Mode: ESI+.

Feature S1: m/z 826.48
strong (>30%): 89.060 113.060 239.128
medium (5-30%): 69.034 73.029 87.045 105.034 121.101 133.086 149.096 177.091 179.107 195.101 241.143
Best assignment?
Small ions: 121.101 C9H13+, 113.060 C6H9O2+, 89.060 C4H9O2+, 87.045 C4H7O2+, 73.029 C3H5O2+, 69.034 C4H5O+. Often a marker: 89.060 (polyethylene glycol unit); isomers are possible. No formula scored well. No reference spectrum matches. Eluted at 15.1 min.

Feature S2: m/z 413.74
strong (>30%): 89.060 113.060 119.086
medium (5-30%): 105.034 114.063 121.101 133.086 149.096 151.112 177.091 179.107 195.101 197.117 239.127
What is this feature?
Small ions: 121.101 C9H13+, 119.086 C9H11+, 113.060 C6H9O2+, 89.060 C4H9O2+. Often a marker: 89.060 (polyethylene glycol unit); isomers are possible. No formula scored well. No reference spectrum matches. Eluted at 15.1 min.

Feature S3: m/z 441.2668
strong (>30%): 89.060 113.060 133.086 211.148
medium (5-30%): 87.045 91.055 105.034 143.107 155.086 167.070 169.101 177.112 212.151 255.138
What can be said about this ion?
Small ions: 155.086 C12H11+, 113.060 C6H9O2+, 91.055 C7H7+, 89.060 C4H9O2+, 87.045 C4H7O2+. Often a marker: 89.060 (polyethylene glycol unit); isomers are possible. No formula scored well. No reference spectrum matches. Eluted at 14.9 min.

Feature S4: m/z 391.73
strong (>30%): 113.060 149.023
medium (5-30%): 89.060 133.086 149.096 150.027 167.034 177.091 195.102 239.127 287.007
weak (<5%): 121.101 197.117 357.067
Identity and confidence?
Small ions: 113.060 C6H9O2+, 89.060 C4H9O2+. No formula scored well. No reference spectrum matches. Eluted at 15.2 min.

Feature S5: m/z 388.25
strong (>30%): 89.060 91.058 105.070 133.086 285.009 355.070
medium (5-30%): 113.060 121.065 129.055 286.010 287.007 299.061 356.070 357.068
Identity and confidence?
Likely magnesium adduct ion: MgC14H37N4O5Na+. Estimated probability 0.85. Eluted at 15.1 min.

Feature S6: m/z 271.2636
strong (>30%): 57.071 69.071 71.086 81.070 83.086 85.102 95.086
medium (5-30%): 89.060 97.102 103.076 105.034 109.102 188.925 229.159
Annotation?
Small ions: 103.076 C5H11O2+, 97.102 C7H13+, 89.060 C4H9O2+, 85.102 C6H13+, 83.086 C6H11+, 71.086 C5H11+, 69.071 C5H9+, 57.071 C4H9+. Often a marker: 89.060 (polyethylene glycol unit); isomers are possible. No formula scored well. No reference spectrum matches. Eluted at 14.9 min.

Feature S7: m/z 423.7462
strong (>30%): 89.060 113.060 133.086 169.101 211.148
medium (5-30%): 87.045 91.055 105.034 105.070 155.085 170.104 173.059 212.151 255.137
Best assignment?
Small ions: 113.060 C6H9O2+, 105.070 C8H9+, 91.055 C7H7+, 89.060 C4H9O2+, 87.045 C4H7O2+. Often a marker: 89.060 (polyethylene glycol unit); isomers are possible. No formula scored well. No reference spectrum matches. Eluted at 14.9 min.

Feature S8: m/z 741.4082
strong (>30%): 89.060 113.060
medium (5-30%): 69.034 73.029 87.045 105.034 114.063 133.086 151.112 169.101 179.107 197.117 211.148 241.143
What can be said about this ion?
Small ions: 169.101 C13H13+, 113.060 C6H9O2+, 89.060 C4H9O2+, 87.045 C4H7O2+, 73.029 C3H5O2+, 69.034 C4H5O+. Often a marker: 89.060 (polyethylene glycol unit); isomers are possible. No formula scored well. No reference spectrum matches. Eluted at 14.9 min.

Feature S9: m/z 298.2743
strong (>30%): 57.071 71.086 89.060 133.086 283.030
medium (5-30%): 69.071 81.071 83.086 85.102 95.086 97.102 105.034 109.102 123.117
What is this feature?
Small ions: 123.117 C9H15+, 109.102 C8H13+, 97.102 C7H13+, 95.086 C7H11+, 89.060 C4H9O2+, 85.102 C6H13+, 83.086 C6H11+, 81.071 C6H9+, 71.086 C5H11+, 69.071 C5H9+, 57.071 C4H9+. Often a marker: 89.060 (polyethylene glycol unit); isomers are possible. No formula scored well. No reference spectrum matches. Eluted at 15.0 min.

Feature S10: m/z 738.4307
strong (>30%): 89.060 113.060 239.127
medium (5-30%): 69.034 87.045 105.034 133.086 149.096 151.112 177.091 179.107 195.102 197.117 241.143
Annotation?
Small ions: 113.060 C6H9O2+, 89.060 C4H9O2+, 87.045 C4H7O2+, 69.034 C4H5O+. Often a marker: 89.060 (polyethylene glycol unit); isomers are possible. No formula scored well. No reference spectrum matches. Eluted at 15.2 min.

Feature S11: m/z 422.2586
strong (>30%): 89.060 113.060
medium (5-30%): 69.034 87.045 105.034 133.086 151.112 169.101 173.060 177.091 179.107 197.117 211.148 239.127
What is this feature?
Small ions: 113.060 C6H9O2+, 89.060 C4H9O2+, 87.045 C4H7O2+, 69.034 C4H5O+. Often a marker: 89.060 (polyethylene glycol unit); isomers are possible. No formula scored well. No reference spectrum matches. Eluted at 15.2 min.

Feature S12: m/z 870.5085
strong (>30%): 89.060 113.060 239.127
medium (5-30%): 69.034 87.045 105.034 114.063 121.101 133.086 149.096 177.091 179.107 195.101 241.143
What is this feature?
Small ions: 121.101 C9H13+, 113.060 C6H9O2+, 89.060 C4H9O2+, 87.045 C4H7O2+, 69.034 C4H5O+. Often a marker: 89.060 (polyethylene glycol unit); isomers are possible. No formula scored well. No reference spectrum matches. Eluted at 15.1 min.

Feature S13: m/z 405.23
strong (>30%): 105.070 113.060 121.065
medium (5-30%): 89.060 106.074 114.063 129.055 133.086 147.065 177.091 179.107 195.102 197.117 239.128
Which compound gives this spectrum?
Small ions: 113.060 C6H9O2+, 105.070 C8H9+, 89.060 C4H9O2+. Often a marker: 89.060 (polyethylene glycol unit); isomers are possible. No formula scored well. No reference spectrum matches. Eluted at 15.2 min.

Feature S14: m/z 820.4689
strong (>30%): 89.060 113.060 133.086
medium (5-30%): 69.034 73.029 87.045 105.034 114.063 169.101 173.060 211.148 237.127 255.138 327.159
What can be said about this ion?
Small ions: 113.060 C6H9O2+, 89.060 C4H9O2+, 87.045 C4H7O2+, 73.029 C3H5O2+, 69.034 C4H5O+. Often a marker: 89.060 (polyethylene glycol unit); isomers are possible. No formula scored well. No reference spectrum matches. Eluted at 15.1 min.

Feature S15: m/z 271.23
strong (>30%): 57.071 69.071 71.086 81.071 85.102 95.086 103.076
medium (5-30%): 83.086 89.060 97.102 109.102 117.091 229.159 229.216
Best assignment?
Small ions: 71.086 C5H11+, 69.071 C5H9+, 57.071 C4H9+. No formula scored well. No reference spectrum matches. Eluted at 15.1 min.

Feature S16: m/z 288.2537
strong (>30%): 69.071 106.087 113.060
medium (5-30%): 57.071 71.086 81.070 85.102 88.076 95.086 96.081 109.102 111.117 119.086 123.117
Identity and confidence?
Small ions: 111.117 C8H15+, 106.087 C4H12NO2+, 88.076 C4H10NO+, 85.102 C6H13+, 81.070 C6H9+, 71.086 C5H11+, 69.071 C5H9+, 57.071 C4H9+. No formula scored well. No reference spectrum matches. Eluted at 15.1 min.

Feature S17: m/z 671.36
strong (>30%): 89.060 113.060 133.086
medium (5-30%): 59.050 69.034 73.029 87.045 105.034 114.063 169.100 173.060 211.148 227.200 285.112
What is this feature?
Small ions: 113.060 C6H9O2+, 89.060 C4H9O2+, 87.045 C4H7O2+, 73.029 C3H5O2+, 69.034 C4H5O+, 59.050 C3H7O+. Often a marker: 89.060 (polyethylene glycol unit); isomers are possible. No formula scored well. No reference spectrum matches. Eluted at 15.0 min.

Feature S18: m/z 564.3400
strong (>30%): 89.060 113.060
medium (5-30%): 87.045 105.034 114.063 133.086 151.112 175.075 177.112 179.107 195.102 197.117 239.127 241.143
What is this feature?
Small ions: 113.060 C6H9O2+, 89.060 C4H9O2+, 87.045 C4H7O2+. Often a marker: 89.060 (polyethylene glycol unit); isomers are possible. No formula scored well. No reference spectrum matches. Eluted at 15.1 min.

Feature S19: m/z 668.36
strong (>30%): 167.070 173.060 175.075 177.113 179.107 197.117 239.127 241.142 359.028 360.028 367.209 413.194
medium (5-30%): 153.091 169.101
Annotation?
No formula scored well. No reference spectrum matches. Eluted at 15.0 min.

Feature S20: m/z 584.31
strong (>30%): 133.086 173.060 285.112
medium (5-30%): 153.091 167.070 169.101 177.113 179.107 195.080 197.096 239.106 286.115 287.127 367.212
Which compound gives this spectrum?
No formula scored well. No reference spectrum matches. Eluted at 15.1 min.

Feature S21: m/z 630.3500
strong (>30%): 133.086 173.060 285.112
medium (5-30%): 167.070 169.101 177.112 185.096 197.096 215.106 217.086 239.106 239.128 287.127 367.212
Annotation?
Small ions: 169.101 C13H13+. No formula scored well. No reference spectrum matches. Eluted at 15.2 min.

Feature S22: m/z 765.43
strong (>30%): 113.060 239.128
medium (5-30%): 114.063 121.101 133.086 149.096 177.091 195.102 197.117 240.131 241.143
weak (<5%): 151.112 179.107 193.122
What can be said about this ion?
Small ions: 121.101 C9H13+, 113.060 C6H9O2+. No formula scored well. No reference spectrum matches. Eluted at 15.2 min.

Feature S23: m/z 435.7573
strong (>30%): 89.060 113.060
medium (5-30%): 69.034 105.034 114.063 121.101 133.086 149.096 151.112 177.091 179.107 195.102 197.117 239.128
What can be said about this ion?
Small ions: 121.101 C9H13+, 113.060 C6H9O2+, 89.060 C4H9O2+, 69.034 C4H5O+. Often a marker: 89.060 (polyethylene glycol unit); isomers are possible. No formula scored well. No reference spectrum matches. Eluted at 15.1 min.

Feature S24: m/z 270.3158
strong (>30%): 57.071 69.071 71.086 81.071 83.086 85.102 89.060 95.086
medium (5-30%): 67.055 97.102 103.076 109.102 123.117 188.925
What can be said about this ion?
Small ions: 85.102 C6H13+, 71.086 C5H11+, 69.071 C5H9+, 67.055 C5H7+, 57.071 C4H9+. No formula scored well. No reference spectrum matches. Eluted at 15.0 min.

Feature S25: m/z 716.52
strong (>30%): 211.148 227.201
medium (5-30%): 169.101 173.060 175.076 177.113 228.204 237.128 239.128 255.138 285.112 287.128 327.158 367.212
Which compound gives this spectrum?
Small ions: 169.101 C13H13+. No formula scored well. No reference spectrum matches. Eluted at 14.9 min.

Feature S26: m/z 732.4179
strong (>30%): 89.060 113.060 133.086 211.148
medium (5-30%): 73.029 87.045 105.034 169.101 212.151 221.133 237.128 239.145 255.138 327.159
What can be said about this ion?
Small ions: 113.060 C6H9O2+, 89.060 C4H9O2+, 87.045 C4H7O2+, 73.029 C3H5O2+. Often a marker: 89.060 (polyethylene glycol unit); isomers are possible. No formula scored well. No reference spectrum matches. Eluted at 15.0 min.

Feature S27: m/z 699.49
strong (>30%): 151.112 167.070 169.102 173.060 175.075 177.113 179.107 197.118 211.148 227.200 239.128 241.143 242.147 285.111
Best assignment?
Small ions: 169.102 C13H13+. No formula scored well. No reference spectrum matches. Eluted at 15.1 min.

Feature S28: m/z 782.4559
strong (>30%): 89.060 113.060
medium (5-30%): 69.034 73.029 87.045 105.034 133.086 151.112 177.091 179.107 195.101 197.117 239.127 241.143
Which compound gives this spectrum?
Small ions: 113.060 C6H9O2+, 89.060 C4H9O2+, 87.045 C4H7O2+, 73.029 C3H5O2+, 69.034 C4H5O+. Often a marker: 89.060 (polyethylene glycol unit); isomers are possible. No formula scored well. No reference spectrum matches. Eluted at 15.1 min.

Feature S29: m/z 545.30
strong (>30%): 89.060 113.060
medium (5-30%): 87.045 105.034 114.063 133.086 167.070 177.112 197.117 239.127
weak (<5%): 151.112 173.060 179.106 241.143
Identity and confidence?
Small ions: 113.060 C6H9O2+, 89.060 C4H9O2+, 87.045 C4H7O2+. Often a marker: 89.060 (polyethylene glycol unit); isomers are possible. No formula scored well. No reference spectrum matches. Eluted at 15.1 min.

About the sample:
Organism: Theonella swinhoei
Instrument: Q Exactive
Preparation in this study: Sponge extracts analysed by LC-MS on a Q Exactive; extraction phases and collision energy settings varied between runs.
Project: Theonella swinhoei (white chemotype)
Repository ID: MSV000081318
